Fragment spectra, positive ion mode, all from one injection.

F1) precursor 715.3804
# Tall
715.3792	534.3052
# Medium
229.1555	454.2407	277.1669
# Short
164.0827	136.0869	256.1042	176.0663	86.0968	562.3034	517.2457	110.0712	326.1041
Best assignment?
Low-mass fragments fit 136.0869 C7H10N3+, 86.0968 C5H12N+. No formula scored well. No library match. RT 188 s.

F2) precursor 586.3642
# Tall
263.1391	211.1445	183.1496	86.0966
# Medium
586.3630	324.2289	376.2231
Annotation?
[M+H]+ of C31H47N5O6; a weak lead is CC(C)CC(N)C(=O)N1CCCC1C(=O)NC(CC(C)C)C(=O)N1CCCC1C(=O)NC(Cc1ccccc1)C(=O)O or something close to it. (p = 0.52). RT 193 s.
Ranked candidates for C31H47N5O6 [M+H]+: CC(C)CC(N)C(=O)N1CCCC1C(=O)NC(CC(C)C)C(=O)N1CCCC1C(=O)NC(Cc1ccccc1)C(=O)O (0.34); not listed (0.66)

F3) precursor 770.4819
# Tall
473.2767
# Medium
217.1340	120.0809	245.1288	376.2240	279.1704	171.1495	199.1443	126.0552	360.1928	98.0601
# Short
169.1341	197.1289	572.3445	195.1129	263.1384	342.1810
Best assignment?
Likely formula C40H63N7O8 ([M+H]+, ion C40H64N7O8+). (p = 0.75). RT 199 s.
Ranked candidates for C40H63N7O8 [M+H]+: CC(C)CC(NC(=O)C(Cc1ccccc1)NC(=O)C1CCCN1C(=O)C1CCCN1C(=O)C(NC(=O)C(NC(=O)C(N)C(C)C)C(C)C)C(C)C)C(=O)O (in silico) (0.14); not listed (0.86)

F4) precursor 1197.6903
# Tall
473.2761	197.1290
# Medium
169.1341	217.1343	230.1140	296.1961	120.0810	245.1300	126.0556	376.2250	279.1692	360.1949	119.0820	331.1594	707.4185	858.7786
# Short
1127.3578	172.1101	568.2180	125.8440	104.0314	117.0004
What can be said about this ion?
Low-mass fragments fit 169.1341 C9H17N2O+, 126.0556 C6H8NO2+, 120.0810 C8H10N+. No formula scored well. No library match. RT 201 s.

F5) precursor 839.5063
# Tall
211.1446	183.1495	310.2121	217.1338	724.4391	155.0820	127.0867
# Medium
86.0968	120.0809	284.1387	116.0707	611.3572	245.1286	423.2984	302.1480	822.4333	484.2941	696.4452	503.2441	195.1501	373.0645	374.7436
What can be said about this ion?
Low-mass fragments fit 120.0809 C8H10N+, 116.0707 C5H10NO2+, 86.0968 C5H12N+. No formula scored well. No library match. RT 202 s.

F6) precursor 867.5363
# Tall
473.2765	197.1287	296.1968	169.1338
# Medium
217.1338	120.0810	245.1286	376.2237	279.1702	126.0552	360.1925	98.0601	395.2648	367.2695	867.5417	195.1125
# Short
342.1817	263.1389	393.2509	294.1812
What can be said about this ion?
Best ion formula, uncertain: C45H71N8O9+. (p = 0.66). RT 204 s.

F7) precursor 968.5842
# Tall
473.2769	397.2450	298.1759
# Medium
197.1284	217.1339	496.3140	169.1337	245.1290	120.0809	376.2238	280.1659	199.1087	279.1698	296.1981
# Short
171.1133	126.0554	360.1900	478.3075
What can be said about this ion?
[M+H]+ of C49H77N9O11; a weak lead is CC(C)CC(NC(=O)C(Cc1ccccc1)NC(=O)C1CCCN1C(=O)C1CCCN1C(=O)C(NC(=O)C(NC(=O)C(NC(=O)C1CCCN1C(=O)C(N)C(C)O)C(C)C)C(C)C)C(C)C)C(=O)O or something close to it. Class: Polypeptides. (p = 0.51). RT 204 s.
Ranked candidates for C49H77N9O11 [M+H]+: CC(C)CC(NC(=O)C(Cc1ccccc1)NC(=O)C1CCCN1C(=O)C1CCCN1C(=O)C(NC(=O)C(NC(=O)C(NC(=O)C1CCCN1C(=O)C(N)C(C)O)C(C)C)C(C)C)C(C)C)C(=O)O (0.29); not listed (0.71)

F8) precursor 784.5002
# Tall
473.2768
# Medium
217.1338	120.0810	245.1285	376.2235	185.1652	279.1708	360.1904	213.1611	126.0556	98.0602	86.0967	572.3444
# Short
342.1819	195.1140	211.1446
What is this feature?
Likely formula C41H65N7O8 ([M+H]+, ion C41H66N7O8+). (p = 0.75). RT 208 s.

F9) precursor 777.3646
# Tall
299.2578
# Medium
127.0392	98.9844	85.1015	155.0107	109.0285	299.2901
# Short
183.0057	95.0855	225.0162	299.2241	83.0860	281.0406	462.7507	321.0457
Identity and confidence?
Low-mass fragments fit 127.0392 C6H7O3+, 85.1015 C6H13+. No formula scored well. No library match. RT 277 s.

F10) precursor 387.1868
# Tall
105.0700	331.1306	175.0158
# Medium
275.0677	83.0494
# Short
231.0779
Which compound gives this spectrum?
Low-mass fragments fit 105.0700 C8H9+, 83.0494 C5H7O+. No formula scored well. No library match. RT 285 s.

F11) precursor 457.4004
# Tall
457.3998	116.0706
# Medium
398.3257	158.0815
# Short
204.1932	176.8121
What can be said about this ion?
Neutral losses: C3H9N to 398.3257. Best ion formula, uncertain: C26H53N2O4+. (p = 0.54). RT 307 s.

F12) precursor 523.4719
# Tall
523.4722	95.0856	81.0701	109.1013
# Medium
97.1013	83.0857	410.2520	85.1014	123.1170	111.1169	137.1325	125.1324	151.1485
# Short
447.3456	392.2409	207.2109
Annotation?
Best ion formula, uncertain: C33H63O4+. (p = 0.66). RT 311 s.

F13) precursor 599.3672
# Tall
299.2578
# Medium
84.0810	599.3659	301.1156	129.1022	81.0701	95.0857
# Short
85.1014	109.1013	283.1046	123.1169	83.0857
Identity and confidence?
Low-mass fragments fit 95.0857 C7H11+, 84.0810 C5H10N+, 81.0701 C6H9+. Often a marker: 84.0810 (lysine or pipecolate immonium); isomers are possible. No formula scored well. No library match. RT 313 s.

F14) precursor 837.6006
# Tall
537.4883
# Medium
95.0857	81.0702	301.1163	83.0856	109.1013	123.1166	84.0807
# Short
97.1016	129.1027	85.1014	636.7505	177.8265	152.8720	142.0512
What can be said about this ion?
Likely formula C43H85N2O11P ([M+H]+, ion C43H86N2O11P+). Class: Glycerophospholipids. (p = 0.82). RT 314 s.
Ranked candidates for C43H85N2O11P [M+H]+: CCCCCCCCCCCCCCCC(=O)OC(COC(=O)CCCCCCCCCCCCCC)COP(=O)(O)OCC(O)COC(=O)C(N)CCCCN (0.17); CCCCCCCCCCCCCCCC(=O)OCC(COP(=O)(O)OCC(O)COC(=O)C(N)CCCCN)OC(=O)CCCCCCCCCCCCCC (in silico) (0.06); not listed (0.77)

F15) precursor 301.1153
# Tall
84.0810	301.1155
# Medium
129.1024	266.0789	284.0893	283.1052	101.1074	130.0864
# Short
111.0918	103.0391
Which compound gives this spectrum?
Neutral losses: NH3 to 284.0893, H2O + NH3 to 266.0789. Likely formula C9H21N2O7P ([M+H]+, ion C9H22N2O7P+). (p = 0.76). RT 314 s.
Ranked candidates for C9H21N2O7P [M+H]+: NCCCCC(N)C(=O)OCC(O)COP(=O)(O)O (in silico) (0.18); not listed (0.82)

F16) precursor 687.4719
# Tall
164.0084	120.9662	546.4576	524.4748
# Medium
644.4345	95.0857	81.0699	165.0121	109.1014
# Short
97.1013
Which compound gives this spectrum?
Low-mass fragments fit 109.1014 C8H13+, 95.0857 C7H11+, 81.0699 C6H9+. No formula scored well. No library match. RT 327 s.

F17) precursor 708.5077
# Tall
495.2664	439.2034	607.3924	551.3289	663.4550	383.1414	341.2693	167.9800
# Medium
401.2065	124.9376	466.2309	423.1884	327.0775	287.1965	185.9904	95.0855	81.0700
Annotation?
Low-mass fragments fit 95.0855 C7H11+, 81.0700 C6H9+. No formula scored well. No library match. RT 328 s.

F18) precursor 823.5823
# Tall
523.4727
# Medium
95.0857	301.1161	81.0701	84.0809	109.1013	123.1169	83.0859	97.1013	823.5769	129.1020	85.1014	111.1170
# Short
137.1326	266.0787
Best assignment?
[M+H]+ of C42H83N2O11P; a weak lead is CCCCCCCCCCCCCCC(=O)OCC(COP(=O)(O)OCC(O)COC(=O)C(N)CCCCN)OC(=O)CCCCCCCCCCCCCC or something close to it. Class: Glycerophospholipids. (p = 0.52). RT 329 s.
Ranked candidates for C42H83N2O11P [M+H]+: CCCCCCCCCCCCCCC(=O)OCC(COP(=O)(O)OCC(O)COC(=O)C(N)CCCCN)OC(=O)CCCCCCCCCCCCCC (0.27); CC(C)CCCCCCCCCCCC(=O)OCC(COP(=O)(O)OCC(O)COC(=O)C(N)CCCCN)OC(=O)CCCCCCCCCCCC(C)C (in silico) (0.06); not listed (0.67)

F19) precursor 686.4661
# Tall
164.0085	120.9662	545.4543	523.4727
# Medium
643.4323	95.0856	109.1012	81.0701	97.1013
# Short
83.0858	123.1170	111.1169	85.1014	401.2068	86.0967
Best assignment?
Low-mass fragments fit 109.1012 C8H13+, 95.0856 C7H11+, 81.0701 C6H9+. No formula scored well. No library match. RT 331 s.

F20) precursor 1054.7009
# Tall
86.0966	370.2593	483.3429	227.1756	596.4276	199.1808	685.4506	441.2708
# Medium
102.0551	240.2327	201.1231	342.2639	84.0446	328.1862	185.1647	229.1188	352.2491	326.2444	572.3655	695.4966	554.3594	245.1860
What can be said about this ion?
[M+H]+ of C53H95N7O14; a weak lead is CCC(C)CCCCCCCCC(O)CC(=O)NC(CCC(=O)O)C(=O)NC(CC(C)C)C(=O)NC(CC(C)C)C(=O)NC(C(=O)NC(CC(=O)O)C(=O)NC(CC(C)C)C(=O)NC(CC(C)C)C(=O)O)C(C)C or something close to it. Class: Carboxylic acids and derivatives. (p = 0.52). RT 331 s.
Ranked candidates for C53H95N7O14 [M+H]+: CCC(C)CCCCCCCCC(O)CC(=O)NC(CCC(=O)O)C(=O)NC(CC(C)C)C(=O)NC(CC(C)C)C(=O)NC(C(=O)NC(CC(=O)O)C(=O)NC(CC(C)C)C(=O)NC(CC(C)C)C(=O)O)C(C)C (0.19); CC(C)CCCCCCCCCC(O)CC(=O)NC(CCC(=O)O)C(=O)NC(CC(C)C)C(=O)NC(CC(C)C)C(=O)NC(C(=O)NC(CC(=O)O)C(=O)NC(CC(C)C)C(=O)NC(CC(C)C)C(=O)O)C(C)C (0.12); Gageostatin B, CCC(C)CC(C)CCCCCC(O)CC(=O)NC(CCC(=O)O)C(=O)NC(CC(C)C)C(=O)NC(CC(C)C)C(=O)NC(C(=O)NC(CC(=O)O)C(=O)NC(CC(C)C)C(=O)NC(CC(C)C)C(=O)O)C(C)C (0.05); not listed (0.64)

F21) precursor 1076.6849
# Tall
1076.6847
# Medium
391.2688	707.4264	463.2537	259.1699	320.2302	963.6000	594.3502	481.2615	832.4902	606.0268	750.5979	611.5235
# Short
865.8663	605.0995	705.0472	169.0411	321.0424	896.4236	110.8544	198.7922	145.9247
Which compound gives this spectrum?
[M+Na]+ of C53H95N7O14; a weak lead is CCC(C)CCCCCCCCC(O)CC(=O)NC(CCC(=O)O)C(=O)NC(CC(C)C)C(=O)NC(CC(C)C)C(=O)NC(C(=O)NC(CC(=O)O)C(=O)NC(CC(C)C)C(=O)NC(CC(C)C)C(=O)O)C(C)C or something close to it. Class: Carboxylic acids and derivatives. Another ion of the same compound would help confirm this. (p = 0.52). RT 331 s.

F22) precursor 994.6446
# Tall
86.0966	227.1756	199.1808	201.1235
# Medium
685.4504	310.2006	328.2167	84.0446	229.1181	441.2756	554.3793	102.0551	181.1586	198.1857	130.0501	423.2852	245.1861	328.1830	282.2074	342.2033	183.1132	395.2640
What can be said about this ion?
Likely formula C50H87N7O13 ([M+H]+, ion C50H88N7O13+). Class: Peptidomimetics. (p = 0.96). RT 332 s.
Ranked candidates for C50H87N7O13 [M+H]+: CCCCCCCCCC1CC(=O)NC(CCC(=O)O)C(=O)NC(CC(C)C)C(=O)NC(CC(C)C)C(=O)NC(C(C)C)C(=O)NC(CC(=O)O)C(=O)NC(CC(C)C)C(=O)NC(CC(C)C)C(=O)O1 (0.23); Lipopeptide NO, CC(C)CCCCCCC1CC(=O)NC(CCC(=O)O)C(=O)NC(CC(C)C)C(=O)NC(CC(C)C)C(=O)NC(C(C)C)C(=O)NC(CC(=O)O)C(=O)NC(CC(C)C)C(=O)NC(CC(C)C)C(=O)O1 (0.20); not listed (0.57)

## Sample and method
Organism or sample type: Bacillus subtilis
Instrument: Q Exactive
Preparation in this study: Extracts of B. subtilis analysed by LC-MS/MS on a Q Exactive; features processed with MZmine2 and Ion Identity Networking.
Genotype: wild type
Title: IIN - Bacillus subtilis delta-SRF
Keywords: Metabolomics, Surfactine, Bacillus subtilis, Ion Identity Networking
Repository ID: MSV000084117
